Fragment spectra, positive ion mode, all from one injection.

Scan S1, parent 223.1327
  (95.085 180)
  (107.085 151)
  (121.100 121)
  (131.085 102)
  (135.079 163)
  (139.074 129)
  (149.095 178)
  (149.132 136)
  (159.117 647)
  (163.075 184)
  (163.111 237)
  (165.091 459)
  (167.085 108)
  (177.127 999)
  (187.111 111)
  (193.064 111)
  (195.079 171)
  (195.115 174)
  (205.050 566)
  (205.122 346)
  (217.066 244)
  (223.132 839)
C13H19O3+; most likely C13H18O3 as [M+H]+. No structure assigned. Estimated probability 0.84. RT = 636 s.
Peak formulas, by exact mass: m/z 95.085 C7H11+; m/z 107.085 C8H11+; m/z 121.100 C9H13+; m/z 131.085 C10H11+ (C3H8O3 lost); m/z 135.079 C9H11O+ (C4H8O2 lost); m/z 139.074 C8H11O2+ (C5H8O lost); m/z 149.095 C10H13O+ (C3H6O2 lost); m/z 149.132 C11H17+ (C2H2O3 lost); m/z 159.117 C12H15+ (CH2O2 + H2O lost); m/z 163.075 C10H11O2+ (C3H8O lost); m/z 163.111 C11H15O+ (C2H4O2 lost); m/z 165.091 C10H13O2+ (C3H6O lost); m/z 177.127 C12H17O+ (CH2O2 lost); m/z 187.111 C13H15O+ (2 H2O lost); m/z 205.122 C13H17O2+ (H2O lost); m/z 223.132 precursor
Chance of each structure for C13H18O3 [M+H]+: 0.05 CC(C)=CC1(C)C2OC(=O)C1(C)C(=O)C2C; 0.04 CC1CC2OC(=O)C(C)C2CC=C1C1CO1; 0.04 CC(=O)C=CC1=C(C)C(=O)C(O)CC1(C)C; 0.87 other

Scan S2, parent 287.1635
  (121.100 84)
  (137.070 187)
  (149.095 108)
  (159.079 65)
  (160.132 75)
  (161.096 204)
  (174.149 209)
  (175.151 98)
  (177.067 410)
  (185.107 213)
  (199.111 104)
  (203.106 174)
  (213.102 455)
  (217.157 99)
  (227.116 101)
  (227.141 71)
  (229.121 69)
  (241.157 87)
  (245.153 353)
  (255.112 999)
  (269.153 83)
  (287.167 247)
Best ion formula, uncertain: C18H23O3+. Some main peaks are unassigned, so the spectrum may be mixed. RT = 646 s

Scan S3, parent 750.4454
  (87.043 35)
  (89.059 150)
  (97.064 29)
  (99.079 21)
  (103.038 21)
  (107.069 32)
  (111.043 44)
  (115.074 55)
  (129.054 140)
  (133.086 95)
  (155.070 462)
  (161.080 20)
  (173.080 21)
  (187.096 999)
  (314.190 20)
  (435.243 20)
C33H68NO17+; most likely C33H64O17 as [M+NH4]+. No structure assigned. Estimated probability 0.82. RT = 658 s.
Peak formulas, by exact mass: m/z 89.059 C4H9O2+; m/z 111.043 C6H7O2+; m/z 115.074 C6H11O2+; m/z 129.054 C6H9O3+; m/z 133.086 C6H13O3+; m/z 155.070 C8H11O3+; m/z 187.096 C9H15O4+
Chance of each structure for C33H64O17 [M+NH4]+: 0.15 COC(=O)CCCCC(=O)OCCOCCOCCOCCOCCOCCOCCOCCOCCOCCOCCOCCOCCO (in silico); 0.04 COCCOCCOCCOCCOCCOCCOCCOCCOCCOCCOCCOCCOCCOC(=O)CCCCC(=O)O (in silico); 0.81 other

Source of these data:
Source given for the study: environmental samples
Instrument: Q Exactive
Preparation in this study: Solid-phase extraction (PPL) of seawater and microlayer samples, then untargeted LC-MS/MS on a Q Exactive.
Extract: solid-phase extraction (PPL)
Material: sea surface microlayer
Setting: seaspray mesocosm
Project: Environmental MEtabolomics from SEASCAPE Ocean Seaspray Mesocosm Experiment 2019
